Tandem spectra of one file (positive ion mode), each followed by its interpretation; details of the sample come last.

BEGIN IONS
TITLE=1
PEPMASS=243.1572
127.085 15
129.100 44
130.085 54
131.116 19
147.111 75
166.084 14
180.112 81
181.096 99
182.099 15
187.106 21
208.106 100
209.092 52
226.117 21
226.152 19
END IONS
Ion formula probably C13H23O4+. The call may need more than this one scan. Much of the strong signal is not assigned to this ion. Retention 1.1 min.

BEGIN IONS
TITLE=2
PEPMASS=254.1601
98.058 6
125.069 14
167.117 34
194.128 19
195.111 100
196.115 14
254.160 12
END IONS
[M+H]+ of C11H19N5O2; a weak lead is Verpacamide A, NC(N)=NCCCC1NC(=O)C2CCCN2C1=O or something close to it. Likely class: Carboxylic acids and derivatives. Estimated probability 0.59. Retention 1.3 min.
Possible structures for C11H19N5O2 [M+H]+ (probability): Verpacamide A, NC(N)=NCCCC1NC(=O)C2CCCN2C1=O 59%; something else 41%
Fragment ions: m/z 125.069 C6H9N2O+; m/z 167.117 C9H15N2O+ loss of C2H5N3O; m/z 194.128 C10H16N3O+ loss of CH4N2O; m/z 195.111 C10H15N2O2+ loss of CH5N3; m/z 254.160 C11H20N5O2+ (precursor)

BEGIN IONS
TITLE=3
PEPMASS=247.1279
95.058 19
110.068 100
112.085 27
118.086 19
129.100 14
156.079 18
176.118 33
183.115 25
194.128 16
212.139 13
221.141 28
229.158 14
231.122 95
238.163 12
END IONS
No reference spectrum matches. No confident formula. Retention 1.4 min.

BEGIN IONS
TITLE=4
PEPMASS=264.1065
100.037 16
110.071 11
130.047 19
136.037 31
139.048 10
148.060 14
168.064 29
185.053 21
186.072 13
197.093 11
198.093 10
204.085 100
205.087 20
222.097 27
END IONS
Likely formula C10H17NO7 ([M+H]+, ion C10H18NO7+). This scan alone may not settle the call. Estimated probability 0.81. Retention 1.4 min.
Fragment ions: m/z 136.037 C7H6NO2+; m/z 148.060 C5H10NO4+; m/z 168.064 C8H10NO3+ loss of C2H8O4; m/z 204.085 C8H14NO5+ loss of C2H4O2

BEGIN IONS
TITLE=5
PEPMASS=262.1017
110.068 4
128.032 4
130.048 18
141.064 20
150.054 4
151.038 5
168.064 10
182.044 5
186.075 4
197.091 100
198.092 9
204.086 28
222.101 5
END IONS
Likely formula C9H15N3O6 ([M+H]+, ion C9H16N3O6+). Retention 1.5 min.

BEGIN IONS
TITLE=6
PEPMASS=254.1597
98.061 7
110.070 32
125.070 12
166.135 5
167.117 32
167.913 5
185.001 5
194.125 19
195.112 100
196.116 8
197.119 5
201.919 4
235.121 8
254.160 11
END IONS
[M+H]+ of C11H19N5O2; a weak lead is Verpacamide A, NC(N)=NCCCC1NC(=O)C2CCCN2C1=O or something close to it. Likely class: Carboxylic acids and derivatives. This scan alone may not settle the call. Estimated probability 0.58. Retention 1.5 min.
Possible structures for C11H19N5O2 [M+H]+ (probability): Verpacamide A, NC(N)=NCCCC1NC(=O)C2CCCN2C1=O 58%; something else 42%
Fragment ions: m/z 110.070 C5H8N3+; m/z 125.070 C6H9N2O+; m/z 167.117 C9H15N2O+ loss of C2H5N3O; m/z 195.112 C10H15N2O2+ loss of CH5N3; m/z 254.160 C11H20N5O2+ (precursor)

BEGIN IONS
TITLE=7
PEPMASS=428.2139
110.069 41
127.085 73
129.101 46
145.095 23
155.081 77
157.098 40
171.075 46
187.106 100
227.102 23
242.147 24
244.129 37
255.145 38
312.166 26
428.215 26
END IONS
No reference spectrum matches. No confident formula. Small ions: 145.095 C6H13N2O2+. Retention 1.6 min.

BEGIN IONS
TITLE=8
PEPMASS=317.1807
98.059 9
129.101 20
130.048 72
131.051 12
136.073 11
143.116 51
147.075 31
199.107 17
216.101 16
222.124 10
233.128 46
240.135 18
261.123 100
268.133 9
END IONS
Likely formula C13H24N4O5 ([M+H]+, ion C13H25N4O5+). Estimated probability 0.77. Retention 1.8 min.
Fragment ions: m/z 98.059 C5H8NO+; m/z 129.101 C6H13N2O+; m/z 130.048 C5H8NO3+; m/z 136.073 C6H8N4+•; m/z 143.116 C7H15N2O+; m/z 147.075 C5H11N2O3+; m/z 199.107 C9H15N2O3+

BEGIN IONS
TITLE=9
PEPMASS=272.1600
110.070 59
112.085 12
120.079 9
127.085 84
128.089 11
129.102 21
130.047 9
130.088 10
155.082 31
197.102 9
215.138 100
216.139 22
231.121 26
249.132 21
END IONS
Likely formula C12H21N3O4 ([M+H]+, ion C12H22N3O4+). Estimated probability 0.84. Retention 1.9 min.
Possible structures for C12H21N3O4 [M+H]+ (probability): Gly-Pro-Val, CC(C)C(NC(=O)C1CCCN1C(=O)CN)C(=O)O 29%; something else 71%
Fragment ions: m/z 110.070 C5H8N3+; m/z 120.079 C8H10N+; m/z 127.085 C6H11N2O+; m/z 129.102 C6H13N2O+; m/z 215.138 C10H19N2O3+ loss of C2H3NO

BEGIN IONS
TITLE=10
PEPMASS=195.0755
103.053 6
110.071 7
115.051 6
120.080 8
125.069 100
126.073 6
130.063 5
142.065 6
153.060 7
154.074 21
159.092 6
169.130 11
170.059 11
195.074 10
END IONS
Likely formula C9H10N2O3 ([M+H]+, ion C9H11N2O3+). This scan alone may not settle the call. Estimated probability 0.79. Retention 1.9 min.
Fragment ions: m/z 103.053 C8H7+ loss of CH4N2O3; m/z 120.080 C8H10N+ loss of CHNO3; m/z 125.069 C6H9N2O+ loss of C3H2O2; m/z 195.074 C9H11N2O3+ (precursor)

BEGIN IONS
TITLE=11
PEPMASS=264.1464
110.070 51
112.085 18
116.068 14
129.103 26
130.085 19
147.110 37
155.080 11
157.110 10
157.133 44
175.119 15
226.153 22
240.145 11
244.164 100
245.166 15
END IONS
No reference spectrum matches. No confident formula. Small ions: 110.070 C5H8N3+. Commonly read as 110.070 (histidine immonium), though other structures fit. Retention 2.0 min.

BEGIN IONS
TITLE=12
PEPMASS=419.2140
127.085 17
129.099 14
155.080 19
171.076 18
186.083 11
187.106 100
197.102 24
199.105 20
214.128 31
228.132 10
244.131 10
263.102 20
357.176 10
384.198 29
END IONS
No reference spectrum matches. No confident formula. Retention 2.0 min.

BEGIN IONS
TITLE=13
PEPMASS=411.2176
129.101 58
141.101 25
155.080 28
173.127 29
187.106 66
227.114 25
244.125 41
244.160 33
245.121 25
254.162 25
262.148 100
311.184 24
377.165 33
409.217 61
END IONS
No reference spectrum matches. No confident formula. Small ions: 129.101 C6H13N2O+. Retention 2.0 min.

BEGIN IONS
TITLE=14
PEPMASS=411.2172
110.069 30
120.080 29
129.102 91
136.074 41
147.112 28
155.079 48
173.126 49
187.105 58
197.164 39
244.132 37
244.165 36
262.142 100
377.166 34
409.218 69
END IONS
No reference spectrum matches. No confident formula. Small ions: 129.102 C6H13N2O+, 120.080 C8H10N+. Commonly read as 120.080 (phenylalanine immonium), though other structures fit. Retention 2.1 min.

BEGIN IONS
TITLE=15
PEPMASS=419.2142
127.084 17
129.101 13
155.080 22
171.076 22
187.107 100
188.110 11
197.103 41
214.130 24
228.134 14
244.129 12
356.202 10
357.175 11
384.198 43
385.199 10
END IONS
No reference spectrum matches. No confident formula. Retention 2.1 min.

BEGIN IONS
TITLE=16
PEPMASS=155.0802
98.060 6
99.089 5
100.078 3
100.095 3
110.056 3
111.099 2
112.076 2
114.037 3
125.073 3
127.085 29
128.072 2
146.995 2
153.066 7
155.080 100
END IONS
[M+H]+ of C7H10N2O2; a weak lead is Cyclo-prolylglycine, O=C1NCC(=O)N2CCCC12 or something close to it. This scan alone may not settle the call. Estimated probability 0.63. Retention 2.1 min.
Possible structures for C7H10N2O2 [M+H]+ (probability): Cyclo-prolylglycine, O=C1NCC(=O)N2CCCC12 63%; 1-prop-2-enylpiperazine-2,5-dione, C=CCN1CC(=O)NCC1=O 16%; 4-prop-2-enylpiperazine-2,6-dione, C=CCN1CC(=O)NC(=O)C1 4%; something else 17%
Fragment ions: m/z 98.060 C5H8NO+ loss of C2H3NO; m/z 112.076 C6H10NO+ loss of HNCO; m/z 127.085 C6H11N2O+ loss of CO; m/z 155.080 C7H11N2O2+ (precursor)

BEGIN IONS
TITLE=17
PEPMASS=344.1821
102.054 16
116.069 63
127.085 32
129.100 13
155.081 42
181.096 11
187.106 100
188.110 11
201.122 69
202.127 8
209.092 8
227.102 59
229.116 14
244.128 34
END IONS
Ion formula probably C15H26N3O6+. Estimated probability 0.87. Retention 2.1 min.
Fragment ions: m/z 102.054 C4H8NO2+; m/z 116.069 C5H10NO2+; m/z 127.085 C6H11N2O+; m/z 155.081 C7H11N2O2+; m/z 181.096 C9H13N2O2+; m/z 187.106 C8H15N2O3+; m/z 201.122 C9H17N2O3+; m/z 227.102 C10H15N2O4+; m/z 229.116 C10H17N2O4+

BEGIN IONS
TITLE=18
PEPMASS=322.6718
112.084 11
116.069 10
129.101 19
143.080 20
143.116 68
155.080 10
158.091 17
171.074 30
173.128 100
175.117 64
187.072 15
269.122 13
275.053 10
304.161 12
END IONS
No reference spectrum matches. No confident formula. Small ions: 116.069 C5H10NO2+. Retention 2.2 min.

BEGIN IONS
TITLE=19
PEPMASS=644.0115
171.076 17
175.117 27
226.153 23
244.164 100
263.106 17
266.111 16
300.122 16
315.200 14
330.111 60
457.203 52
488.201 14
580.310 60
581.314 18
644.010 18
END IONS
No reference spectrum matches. No confident formula. Retention 2.2 min.

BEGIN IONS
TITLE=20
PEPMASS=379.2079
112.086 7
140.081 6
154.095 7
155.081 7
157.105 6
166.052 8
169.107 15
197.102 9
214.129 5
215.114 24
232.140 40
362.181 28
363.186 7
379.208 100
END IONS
[M+H]+ of C17H26N6O4; probably Arg-Gly-Phe, NC(N)=NCCCC(N)C(=O)NCC(=O)NC(Cc1ccccc1)C(=O)O or a near isomer. Likely class: Polypeptides. Estimated probability 0.71. Retention 2.2 min.
Possible structures for C17H26N6O4 [M+H]+ (probability): Arg-Gly-Phe, NC(N)=NCCCC(N)C(=O)NCC(=O)NC(Cc1ccccc1)C(=O)O 71%; something else 29%
Fragment ions: m/z 112.086 C5H10N3+; m/z 140.081 C6H10N3O+; m/z 155.081 C7H11N2O2+; m/z 166.052 C11H6N2+•; m/z 169.107 C7H13N4O+; m/z 197.102 C8H13N4O2+; m/z 362.181 C17H24N5O4+ loss of NH3; m/z 379.208 C17H27N6O4+ (precursor)

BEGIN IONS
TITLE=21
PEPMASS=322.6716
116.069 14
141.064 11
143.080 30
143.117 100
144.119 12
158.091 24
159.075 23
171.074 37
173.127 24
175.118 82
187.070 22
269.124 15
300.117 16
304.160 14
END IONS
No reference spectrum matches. No confident formula. Small ions: 116.069 C5H10NO2+. Retention 2.2 min.

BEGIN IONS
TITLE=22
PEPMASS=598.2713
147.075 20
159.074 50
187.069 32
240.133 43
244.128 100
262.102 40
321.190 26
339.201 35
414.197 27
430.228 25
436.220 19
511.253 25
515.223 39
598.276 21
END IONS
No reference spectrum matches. No confident formula. Small ions: 147.075 C5H11N2O3+. Retention 2.3 min.

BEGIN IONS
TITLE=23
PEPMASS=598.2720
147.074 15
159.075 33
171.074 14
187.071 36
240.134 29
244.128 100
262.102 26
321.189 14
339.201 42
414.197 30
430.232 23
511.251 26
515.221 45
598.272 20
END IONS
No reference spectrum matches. No confident formula. Small ions: 159.075 C6H11N2O3+, 147.074 C5H11N2O3+. Retention 2.3 min.

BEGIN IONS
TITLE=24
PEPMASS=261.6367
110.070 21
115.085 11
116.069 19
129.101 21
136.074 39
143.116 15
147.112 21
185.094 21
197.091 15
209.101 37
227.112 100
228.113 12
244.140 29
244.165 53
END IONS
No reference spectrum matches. No confident formula. Retention 2.4 min.

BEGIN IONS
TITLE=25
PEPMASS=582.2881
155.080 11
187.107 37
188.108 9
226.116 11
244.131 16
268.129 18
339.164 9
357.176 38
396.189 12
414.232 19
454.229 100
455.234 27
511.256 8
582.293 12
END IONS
Likely formula C25H39N7O9 ([M+H]+, ion C25H40N7O9+). Estimated probability 0.75. Retention 2.4 min.
Possible structures for C25H39N7O9 [M+H]+ (probability): CC(N)C(=O)NCC(=O)N1CCCC1C(=O)N1CC(O)CC1C(=O)NCC(=O)N1CCCC1C(=O)NC(C)C(=O)O (in silico) 16%; something else 84%
Fragment ions: m/z 155.080 C7H11N2O2+; m/z 187.107 C8H15N2O3+; m/z 226.116 C10H16N3O3+; m/z 244.131 C15H18NO2+; m/z 268.129 C13H14N7+; m/z 396.189 C22H26N3O4+; m/z 414.232 C18H32N5O6+

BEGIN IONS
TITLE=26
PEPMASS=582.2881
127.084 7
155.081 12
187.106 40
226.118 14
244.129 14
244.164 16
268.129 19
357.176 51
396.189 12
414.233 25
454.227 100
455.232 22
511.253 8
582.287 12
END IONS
Likely formula C25H39N7O9 ([M+H]+, ion C25H40N7O9+). Estimated probability 0.76. Retention 2.5 min.
Possible structures for C25H39N7O9 [M+H]+ (probability): CC(N)C(=O)NCC(=O)N1CCCC1C(=O)N1CC(O)CC1C(=O)NCC(=O)N1CCCC1C(=O)NC(C)C(=O)O (in silico) 16%; something else 84%
Fragment ions: m/z 187.106 C8H15N2O3+; m/z 244.164 C11H22N3O3+; m/z 268.129 C13H14N7+; m/z 396.189 C22H26N3O4+; m/z 454.227 C20H32N5O7+; m/z 582.287 C25H40N7O9+ (precursor)

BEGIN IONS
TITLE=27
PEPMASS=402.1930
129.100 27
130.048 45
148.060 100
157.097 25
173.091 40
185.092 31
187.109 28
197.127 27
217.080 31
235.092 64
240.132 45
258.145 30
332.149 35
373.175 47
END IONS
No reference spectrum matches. No confident formula. Small ions: 130.048 C5H8NO3+. Retention 2.5 min.

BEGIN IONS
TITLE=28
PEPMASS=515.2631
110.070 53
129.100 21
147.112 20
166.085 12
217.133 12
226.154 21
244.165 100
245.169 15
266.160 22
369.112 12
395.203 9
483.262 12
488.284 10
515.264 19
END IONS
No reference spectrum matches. No confident formula. Small ions: 110.070 C5H8N3+. Commonly read as 110.070 (histidine immonium), though other structures fit. Retention 2.5 min.

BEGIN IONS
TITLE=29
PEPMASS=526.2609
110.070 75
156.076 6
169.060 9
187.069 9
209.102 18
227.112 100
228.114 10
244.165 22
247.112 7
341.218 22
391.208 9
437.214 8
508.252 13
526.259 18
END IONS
[M+H]+ of C22H35N7O8; a weak lead is CC(C)CC(NC(=O)CNC(=O)C(N)CCC(=O)O)C(=O)NC(Cc1cnc[nH]1)C(=O)NC(C)C(=O)O or something close to it. Likely class: Polypeptides. Estimated probability 0.52. Retention 2.6 min.
Possible structures for C22H35N7O8 [M+H]+ (probability): CC(C)CC(NC(=O)CNC(=O)C(N)CCC(=O)O)C(=O)NC(Cc1cnc[nH]1)C(=O)NC(C)C(=O)O 24%; CCC(C)C(NC(=O)CNC(=O)C(N)CCC(=O)O)C(=O)NC(Cc1cnc[nH]1)C(=O)NC(C)C(=O)O (in silico) 3%; something else 73%
Fragment ions: m/z 110.070 C5H8N3+; m/z 156.076 C6H10N3O2+; m/z 169.060 C7H9N2O3+; m/z 209.102 C9H13N4O2+; m/z 227.112 C9H15N4O3+; m/z 247.112 C7H15N6O4+; m/z 526.259 C22H36N7O8+ (precursor)

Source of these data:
Organism or sample type: Staphylococcus aureus
Acquired on: maXis
Material: culture supernatant XAD16 extract
Treatment: monoculture
Setting: anaerobic culture
Medium: BHI liquid medium
Method: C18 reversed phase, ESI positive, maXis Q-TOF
Strain: JE2
Data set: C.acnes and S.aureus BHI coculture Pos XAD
